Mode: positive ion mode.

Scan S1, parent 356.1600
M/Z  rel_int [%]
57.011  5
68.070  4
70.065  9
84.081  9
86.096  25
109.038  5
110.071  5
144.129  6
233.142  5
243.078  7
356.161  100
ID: Small ions: 110.071 C5H8N3+, 86.096 C5H12N+, 84.081 C5H10N+, 70.065 C4H8N+. Often a marker: 110.071 (histidine immonium), 86.096 (leucine or isoleucine immonium), 84.081 (lysine or pipecolate immonium); isomers are possible. No formula scored well. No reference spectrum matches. It comes off at 2.4 min.

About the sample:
Organism or sample type: Rattus
MS platform: Q Exactive
Preparation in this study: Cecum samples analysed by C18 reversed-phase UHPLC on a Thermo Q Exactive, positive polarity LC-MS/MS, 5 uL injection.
Material: cecum
Method: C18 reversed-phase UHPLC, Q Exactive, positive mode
Project: SEED - Rat Cecum
